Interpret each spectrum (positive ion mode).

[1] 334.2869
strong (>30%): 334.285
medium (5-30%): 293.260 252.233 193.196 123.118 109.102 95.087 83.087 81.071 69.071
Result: Best ion formula, uncertain: C20H36N3O+. tR 4971 s.
Annotated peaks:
- 69.071 C5H9+
- 81.071 C6H9+
- 95.087 C7H11+
- 109.102 C8H13+
- 123.118 C9H15+
- 193.196 C14H25+ loss of C6H11N3O
- 252.233 C16H30NO+ loss of C4H6N2
- 293.260 C18H33N2O+ loss of C2H3N
- 334.285 C20H36N3O+ precursor

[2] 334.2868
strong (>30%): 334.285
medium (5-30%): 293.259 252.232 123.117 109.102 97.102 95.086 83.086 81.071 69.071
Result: Best ion formula, uncertain: C20H36N3O+. tR 4979 s.
Annotated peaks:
- 69.071 C5H9+
- 81.071 C6H9+
- 83.086 C6H11+
- 95.086 C7H11+
- 97.102 C7H13+
- 109.102 C8H13+
- 123.117 C9H15+
- 252.232 C16H30NO+ loss of C4H6N2
- 293.259 C18H33N2O+ loss of C2H3N
- 334.285 C20H36N3O+ precursor

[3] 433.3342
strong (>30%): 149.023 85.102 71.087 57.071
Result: Ion C27H45O4+, likely [M+H]+ of C27H44O4; structure open. Likely class: Benzene and substituted derivatives. tR 4983 s.
Annotated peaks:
- 57.071 C4H9+
- 71.087 C5H11+
- 85.102 C6H13+
- 149.023 C8H5O3+
Possible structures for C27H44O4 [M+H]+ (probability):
- CC(C)CCCCCCCOC(=O)c1ccccc1C(=O)OCCCCCCC(C)C: 0.14
- 2-O-decyl 1-O-nonyl benzene-1,2-dicarboxylate, CCCCCCCCCCOC(=O)c1ccccc1C(=O)OCCCCCCCCC: 0.09
- something else: 0.77

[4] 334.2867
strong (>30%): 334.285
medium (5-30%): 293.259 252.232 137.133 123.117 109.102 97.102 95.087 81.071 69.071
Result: Best ion formula, uncertain: C20H36N3O+. tR 4969 s.
Annotated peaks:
- 69.071 C5H9+
- 81.071 C6H9+
- 95.087 C7H11+
- 97.102 C7H13+
- 109.102 C8H13+
- 123.117 C9H15+
- 137.133 C10H17+ loss of C10H19N3O
- 252.232 C16H30NO+ loss of C4H6N2
- 293.259 C18H33N2O+ loss of C2H3N
- 334.285 C20H36N3O+ precursor

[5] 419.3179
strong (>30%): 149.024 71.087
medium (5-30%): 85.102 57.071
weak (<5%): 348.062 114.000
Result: Candidate ion formulas, none certain: C26H43O4+ (76% of fragment height). If right, neutral C26H42O4, [M+H]+. Assuming C26H43O4+: assigned ions: 149.024 C8H5O3+, 85.102 C6H13+, 71.087 C5H11+, 57.071 C4H9+. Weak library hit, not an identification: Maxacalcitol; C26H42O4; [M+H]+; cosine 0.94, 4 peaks. tR 4983 s.

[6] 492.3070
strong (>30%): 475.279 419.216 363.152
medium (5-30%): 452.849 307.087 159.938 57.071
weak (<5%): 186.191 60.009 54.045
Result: Precursor loses NH3 to 475.279. Candidate ion formulas, none certain: C24H43N3NaO6+ (63% of fragment height). tR 4973 s.

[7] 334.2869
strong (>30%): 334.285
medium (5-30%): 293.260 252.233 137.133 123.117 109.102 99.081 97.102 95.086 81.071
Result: Best ion formula, uncertain: C20H36N3O+. tR 4981 s.
Annotated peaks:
- 81.071 C6H9+
- 95.086 C7H11+
- 97.102 C7H13+
- 99.081 C6H11O+
- 109.102 C8H13+
- 123.117 C9H15+
- 137.133 C10H17+ loss of C10H19N3O
- 252.233 C16H30NO+ loss of C4H6N2
- 293.260 C18H33N2O+ loss of C2H3N
- 334.285 C20H36N3O+ precursor
Possible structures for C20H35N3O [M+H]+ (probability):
- CC(=O)CCCCCCCCCCCCN(CCC#N)CCC#N (in silico): 0.11
- something else: 0.89

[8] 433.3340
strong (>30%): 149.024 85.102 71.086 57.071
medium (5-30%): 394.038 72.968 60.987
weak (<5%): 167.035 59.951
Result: Ion C27H45O4+, likely [M+H]+ of C27H44O4; structure open. Likely class: Benzene and substituted derivatives. tR 4980 s.
Annotated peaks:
- 57.071 C4H9+
- 71.086 C5H11+
- 85.102 C6H13+
- 149.024 C8H5O3+
- 167.035 C8H7O4+
Possible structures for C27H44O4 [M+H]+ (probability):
- CC(C)CCCCCCCOC(=O)c1ccccc1C(=O)OCCCCCCC(C)C: 0.14
- 2-O-decyl 1-O-nonyl benzene-1,2-dicarboxylate, CCCCCCCCCCOC(=O)c1ccccc1C(=O)OCCCCCCCCC: 0.09
- something else: 0.77

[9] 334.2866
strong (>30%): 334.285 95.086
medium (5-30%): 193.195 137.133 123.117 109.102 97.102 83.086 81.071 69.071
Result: Best ion formula, uncertain: C20H36N3O+. tR 4961 s.
Annotated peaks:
- 69.071 C5H9+
- 81.071 C6H9+
- 83.086 C6H11+
- 95.086 C7H11+
- 97.102 C7H13+
- 109.102 C8H13+
- 123.117 C9H15+
- 137.133 C10H17+ loss of C10H19N3O
- 193.195 C14H25+ loss of C6H11N3O
- 334.285 C20H36N3O+ precursor
Possible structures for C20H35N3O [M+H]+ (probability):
- CC(=O)CCCCCCCCCCCCN(CCC#N)CCC#N (in silico): 0.11
- something else: 0.89

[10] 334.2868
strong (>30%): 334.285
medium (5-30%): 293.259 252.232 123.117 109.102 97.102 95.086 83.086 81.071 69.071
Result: Best ion formula, uncertain: C20H36N3O+. tR 4977 s.
Annotated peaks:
- 69.071 C5H9+
- 81.071 C6H9+
- 83.086 C6H11+
- 95.086 C7H11+
- 97.102 C7H13+
- 109.102 C8H13+
- 123.117 C9H15+
- 252.232 C16H30NO+ loss of C4H6N2
- 293.259 C18H33N2O+ loss of C2H3N
- 334.285 C20H36N3O+ precursor

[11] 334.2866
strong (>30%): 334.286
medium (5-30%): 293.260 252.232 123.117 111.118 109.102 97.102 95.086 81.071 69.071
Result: Best ion formula, uncertain: C20H36N3O+. tR 4965 s.
Annotated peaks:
- 69.071 C5H9+
- 81.071 C6H9+
- 95.086 C7H11+
- 97.102 C7H13+
- 109.102 C8H13+
- 111.118 C8H15+
- 123.117 C9H15+
- 252.232 C16H30NO+ loss of C4H6N2
- 293.260 C18H33N2O+ loss of C2H3N
- 334.286 C20H36N3O+ precursor

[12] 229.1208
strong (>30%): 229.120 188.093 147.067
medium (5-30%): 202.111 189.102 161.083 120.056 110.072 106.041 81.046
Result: Best ion formula, uncertain: C11H13N6+. tR 4972 s.
Annotated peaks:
- 81.046 C4H5N2+ loss of C7H8N4
- 106.041 C5H4N3+ loss of C6H9N3
- 110.072 C5H8N3+ loss of C6H5N3
- 120.056 C6H6N3+ loss of C5H7N3
- 147.067 C7H7N4+ loss of C4H6N2
- 161.083 C8H9N4+ loss of C3H4N2
- 188.093 C9H10N5+ loss of C2H3N
- 229.120 C11H13N6+ precursor

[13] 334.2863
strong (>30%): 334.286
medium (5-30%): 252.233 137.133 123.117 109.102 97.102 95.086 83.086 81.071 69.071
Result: Best ion formula, uncertain: C20H36N3O+. tR 4962 s.
Annotated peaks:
- 69.071 C5H9+
- 81.071 C6H9+
- 83.086 C6H11+
- 95.086 C7H11+
- 97.102 C7H13+
- 109.102 C8H13+
- 123.117 C9H15+
- 137.133 C10H17+ loss of C10H19N3O
- 252.233 C16H30NO+ loss of C4H6N2
- 334.286 C20H36N3O+ precursor

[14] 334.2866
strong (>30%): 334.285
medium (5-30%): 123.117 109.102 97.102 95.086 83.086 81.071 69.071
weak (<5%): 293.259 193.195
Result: Best ion formula, uncertain: C20H36N3O+. tR 4976 s.
Annotated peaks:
- 69.071 C5H9+
- 81.071 C6H9+
- 83.086 C6H11+
- 95.086 C7H11+
- 97.102 C7H13+
- 109.102 C8H13+
- 123.117 C9H15+
- 193.195 C14H25+ loss of C6H11N3O
- 293.259 C18H33N2O+ loss of C2H3N
- 334.285 C20H36N3O+ precursor
Possible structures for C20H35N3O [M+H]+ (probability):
- CC(=O)CCCCCCCCCCCCN(CCC#N)CCC#N (in silico): 0.11
- something else: 0.89

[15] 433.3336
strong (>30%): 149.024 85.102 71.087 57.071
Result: Ion C27H45O4+, likely [M+H]+ of C27H44O4; structure open. Likely class: Benzene and substituted derivatives. tR 4976 s.
Annotated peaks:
- 57.071 C4H9+
- 71.087 C5H11+
- 85.102 C6H13+
- 149.024 C8H5O3+
Possible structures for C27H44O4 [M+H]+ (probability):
- CC(C)CCCCCCCOC(=O)c1ccccc1C(=O)OCCCCCCC(C)C: 0.14
- 2-O-decyl 1-O-nonyl benzene-1,2-dicarboxylate, CCCCCCCCCCOC(=O)c1ccccc1C(=O)OCCCCCCCCC: 0.09
- something else: 0.77

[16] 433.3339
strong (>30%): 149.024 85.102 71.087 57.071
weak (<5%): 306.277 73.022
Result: Ion C27H45O4+, likely [M+H]+ of C27H44O4; structure open. Likely class: Benzene and substituted derivatives. tR 4979 s.
Annotated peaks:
- 57.071 C4H9+
- 71.087 C5H11+
- 85.102 C6H13+
- 149.024 C8H5O3+
Possible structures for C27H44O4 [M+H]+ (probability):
- CC(C)CCCCCCCOC(=O)c1ccccc1C(=O)OCCCCCCC(C)C: 0.14
- 2-O-decyl 1-O-nonyl benzene-1,2-dicarboxylate, CCCCCCCCCCOC(=O)c1ccccc1C(=O)OCCCCCCCCC: 0.09
- something else: 0.77

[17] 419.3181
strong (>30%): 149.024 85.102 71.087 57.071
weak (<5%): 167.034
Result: Candidate ion formulas, none certain: C26H43O4+ (80% of fragment height). If right, neutral C26H42O4, [M+H]+. Assuming C26H43O4+: assigned ions: 149.024 C8H5O3+, 85.102 C6H13+, 71.087 C5H11+, 57.071 C4H9+. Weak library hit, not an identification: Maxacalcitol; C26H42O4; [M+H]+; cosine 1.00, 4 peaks. tR 4968 s.

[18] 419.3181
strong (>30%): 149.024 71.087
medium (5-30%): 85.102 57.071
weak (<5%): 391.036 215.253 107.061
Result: Candidate ion formulas, none certain: C26H43O4+ (87% of fragment height). If right, neutral C26H42O4, [M+H]+. Assuming C26H43O4+: assigned ions: 149.024 C8H5O3+, 85.102 C6H13+, 71.087 C5H11+, 57.071 C4H9+. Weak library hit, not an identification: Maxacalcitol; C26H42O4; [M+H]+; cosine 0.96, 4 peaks. tR 4981 s.

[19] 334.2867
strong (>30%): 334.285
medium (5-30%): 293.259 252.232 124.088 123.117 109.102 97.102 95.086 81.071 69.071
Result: Best ion formula, uncertain: C20H36N3O+. tR 4983 s.
Annotated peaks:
- 69.071 C5H9+
- 81.071 C6H9+
- 95.086 C7H11+
- 97.102 C7H13+
- 109.102 C8H13+
- 123.117 C9H15+
- 124.088 C6H10N3+
- 252.232 C16H30NO+ loss of C4H6N2
- 293.259 C18H33N2O+ loss of C2H3N
- 334.285 C20H36N3O+ precursor

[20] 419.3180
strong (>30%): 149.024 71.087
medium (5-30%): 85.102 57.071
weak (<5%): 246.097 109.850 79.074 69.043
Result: Candidate ion formulas, none certain: C26H43O4+ (70% of fragment height). If right, neutral C26H42O4, [M+H]+. Assuming C26H43O4+: fragments: 149.024 C8H5O3+, 85.102 C6H13+, 71.087 C5H11+, 57.071 C4H9+. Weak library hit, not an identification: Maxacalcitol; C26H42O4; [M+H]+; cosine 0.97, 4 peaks. tR 4980 s.

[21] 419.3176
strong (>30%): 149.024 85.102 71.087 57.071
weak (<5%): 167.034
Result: Candidate ion formulas, none certain: C26H43O4+ (79% of fragment height). If right, neutral C26H42O4, [M+H]+. Assuming C26H43O4+: fragment formulas: 149.024 C8H5O3+, 85.102 C6H13+, 71.087 C5H11+, 57.071 C4H9+. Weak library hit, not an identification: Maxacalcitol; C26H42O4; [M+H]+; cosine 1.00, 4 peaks. tR 4962 s.

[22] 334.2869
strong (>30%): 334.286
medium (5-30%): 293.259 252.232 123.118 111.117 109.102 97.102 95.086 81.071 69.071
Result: Best ion formula, uncertain: C20H36N3O+. tR 4973 s.
Annotated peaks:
- 69.071 C5H9+
- 81.071 C6H9+
- 95.086 C7H11+
- 97.102 C7H13+
- 109.102 C8H13+
- 111.117 C8H15+
- 123.118 C9H15+
- 252.232 C16H30NO+ loss of C4H6N2
- 293.259 C18H33N2O+ loss of C2H3N
- 334.286 C20H36N3O+ precursor

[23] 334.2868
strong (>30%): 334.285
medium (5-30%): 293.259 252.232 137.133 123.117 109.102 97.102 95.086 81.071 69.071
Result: Best ion formula, uncertain: C20H36N3O+. tR 4968 s.
Annotated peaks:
- 69.071 C5H9+
- 81.071 C6H9+
- 95.086 C7H11+
- 97.102 C7H13+
- 109.102 C8H13+
- 123.117 C9H15+
- 137.133 C10H17+ loss of C10H19N3O
- 252.232 C16H30NO+ loss of C4H6N2
- 293.259 C18H33N2O+ loss of C2H3N
- 334.285 C20H36N3O+ precursor

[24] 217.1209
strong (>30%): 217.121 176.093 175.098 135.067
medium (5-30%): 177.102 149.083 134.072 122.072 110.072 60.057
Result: Best ion formula, uncertain: C10H13N6+. tR 4970 s.
Annotated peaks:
- 110.072 C5H8N3+ loss of C5H5N3
- 122.072 C6H8N3+ loss of C4H5N3
- 134.072 C7H8N3+ loss of C3H5N3
- 135.067 C6H7N4+ loss of C4H6N2
- 149.083 C7H9N4+ loss of C3H4N2
- 175.098 C9H11N4+ loss of CH2N2
- 176.093 C8H10N5+ loss of C2H3N
- 177.102 C8H11N5+•
- 217.121 C10H13N6+ precursor

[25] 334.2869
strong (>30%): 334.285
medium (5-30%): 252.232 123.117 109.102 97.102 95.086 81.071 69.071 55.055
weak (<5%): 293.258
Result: Best ion formula, uncertain: C20H36N3O+. tR 4980 s.
Annotated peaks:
- 55.055 C4H7+
- 69.071 C5H9+
- 81.071 C6H9+
- 95.086 C7H11+
- 97.102 C7H13+
- 109.102 C8H13+
- 123.117 C9H15+
- 252.232 C16H30NO+ loss of C4H6N2
- 293.258 C18H33N2O+ loss of C2H3N
- 334.285 C20H36N3O+ precursor
Possible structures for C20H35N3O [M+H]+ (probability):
- CC(=O)CCCCCCCCCCCCN(CCC#N)CCC#N (in silico): 0.11
- something else: 0.89

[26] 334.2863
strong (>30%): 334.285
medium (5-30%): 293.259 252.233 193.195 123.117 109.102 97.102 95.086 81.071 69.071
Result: Best ion formula, uncertain: C20H36N3O+. tR 4964 s.
Annotated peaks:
- 69.071 C5H9+
- 81.071 C6H9+
- 95.086 C7H11+
- 97.102 C7H13+
- 109.102 C8H13+
- 123.117 C9H15+
- 193.195 C14H25+ loss of C6H11N3O
- 252.233 C16H30NO+ loss of C4H6N2
- 293.259 C18H33N2O+ loss of C2H3N
- 334.285 C20H36N3O+ precursor

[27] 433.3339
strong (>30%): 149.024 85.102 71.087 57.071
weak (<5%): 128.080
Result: Ion C27H45O4+, likely [M+H]+ of C27H44O4; structure open. Likely class: Benzene and substituted derivatives. tR 4985 s.
Annotated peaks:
- 57.071 C4H9+
- 71.087 C5H11+
- 85.102 C6H13+
- 149.024 C8H5O3+
Possible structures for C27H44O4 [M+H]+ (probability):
- CC(C)CCCCCCCOC(=O)c1ccccc1C(=O)OCCCCCCC(C)C: 0.14
- 2-O-decyl 1-O-nonyl benzene-1,2-dicarboxylate, CCCCCCCCCCOC(=O)c1ccccc1C(=O)OCCCCCCCCC: 0.09
- something else: 0.77

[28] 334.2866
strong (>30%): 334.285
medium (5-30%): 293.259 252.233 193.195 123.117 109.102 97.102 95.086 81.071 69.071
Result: Best ion formula, uncertain: C20H36N3O+. tR 4967 s.
Annotated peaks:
- 69.071 C5H9+
- 81.071 C6H9+
- 95.086 C7H11+
- 97.102 C7H13+
- 109.102 C8H13+
- 123.117 C9H15+
- 193.195 C14H25+ loss of C6H11N3O
- 252.233 C16H30NO+ loss of C4H6N2
- 293.259 C18H33N2O+ loss of C2H3N
- 334.285 C20H36N3O+ precursor

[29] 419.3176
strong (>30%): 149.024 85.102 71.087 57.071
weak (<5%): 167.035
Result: Candidate ion formulas, none certain: C26H43O4+ (81% of fragment height). If right, neutral C26H42O4, [M+H]+. Assuming C26H43O4+: assigned ions: 149.024 C8H5O3+, 85.102 C6H13+, 71.087 C5H11+, 57.071 C4H9+. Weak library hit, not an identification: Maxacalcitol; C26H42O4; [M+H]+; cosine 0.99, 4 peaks. tR 4977 s.

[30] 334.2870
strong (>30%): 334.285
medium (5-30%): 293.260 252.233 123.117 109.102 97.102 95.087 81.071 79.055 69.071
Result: Best ion formula, uncertain: C20H36N3O+. tR 4984 s.
Annotated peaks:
- 69.071 C5H9+
- 79.055 C6H7+
- 81.071 C6H9+
- 95.087 C7H11+
- 97.102 C7H13+
- 109.102 C8H13+
- 123.117 C9H15+
- 252.233 C16H30NO+ loss of C4H6N2
- 293.260 C18H33N2O+ loss of C2H3N
- 334.285 C20H36N3O+ precursor

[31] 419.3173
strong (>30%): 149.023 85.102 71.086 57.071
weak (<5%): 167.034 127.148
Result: Candidate ion formulas, none certain: C26H43O4+ (100% of fragment height). If right, neutral C26H42O4, [M+H]+. Assuming C26H43O4+: fragments: 149.023 C8H5O3+, 85.102 C6H13+, 71.086 C5H11+, 57.071 C4H9+. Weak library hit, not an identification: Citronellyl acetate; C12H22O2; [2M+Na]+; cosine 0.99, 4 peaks. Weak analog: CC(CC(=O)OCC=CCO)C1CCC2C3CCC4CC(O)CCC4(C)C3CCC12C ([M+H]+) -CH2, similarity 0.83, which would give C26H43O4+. tR 4963 s.

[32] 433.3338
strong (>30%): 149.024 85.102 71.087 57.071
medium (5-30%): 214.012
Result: Ion C27H45O4+, likely [M+H]+ of C27H44O4; structure open. Likely class: Benzene and substituted derivatives. tR 4977 s.
Annotated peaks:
- 57.071 C4H9+
- 71.087 C5H11+
- 85.102 C6H13+
- 149.024 C8H5O3+
Possible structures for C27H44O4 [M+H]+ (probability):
- CC(C)CCCCCCCOC(=O)c1ccccc1C(=O)OCCCCCCC(C)C: 0.14
- 2-O-decyl 1-O-nonyl benzene-1,2-dicarboxylate, CCCCCCCCCCOC(=O)c1ccccc1C(=O)OCCCCCCCCC: 0.09
- something else: 0.77

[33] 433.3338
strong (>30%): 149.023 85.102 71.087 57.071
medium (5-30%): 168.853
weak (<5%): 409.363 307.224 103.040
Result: Ion C27H45O4+, likely [M+H]+ of C27H44O4; structure open. Likely class: Benzene and substituted derivatives. tR 4982 s.
Annotated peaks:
- 57.071 C4H9+
- 71.087 C5H11+
- 85.102 C6H13+
- 103.040 C4H7O3+
- 149.023 C8H5O3+
Possible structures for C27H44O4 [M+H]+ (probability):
- CC(C)CCCCCCCOC(=O)c1ccccc1C(=O)OCCCCCCC(C)C: 0.14
- 2-O-decyl 1-O-nonyl benzene-1,2-dicarboxylate, CCCCCCCCCCOC(=O)c1ccccc1C(=O)OCCCCCCCCC: 0.09
- something else: 0.77

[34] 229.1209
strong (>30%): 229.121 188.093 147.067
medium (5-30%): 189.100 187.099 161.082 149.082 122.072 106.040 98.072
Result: Best ion formula, uncertain: C11H13N6+. tR 4981 s.
Annotated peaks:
- 98.072 C4H8N3+ loss of C7H5N3
- 106.040 C5H4N3+ loss of C6H9N3
- 122.072 C6H8N3+ loss of C5H5N3
- 147.067 C7H7N4+ loss of C4H6N2
- 149.082 C7H9N4+ loss of C4H4N2
- 161.082 C8H9N4+ loss of C3H4N2
- 187.099 C10H11N4+ loss of CH2N2
- 188.093 C9H10N5+ loss of C2H3N
- 229.121 C11H13N6+ precursor

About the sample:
Source: Streptomyces coelicolor
MS platform: Diones UltiMate 3000
Study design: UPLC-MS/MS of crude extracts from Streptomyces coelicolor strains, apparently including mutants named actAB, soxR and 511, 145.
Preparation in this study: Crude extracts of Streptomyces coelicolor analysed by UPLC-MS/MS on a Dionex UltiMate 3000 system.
Project: Streptomyces data August 2019
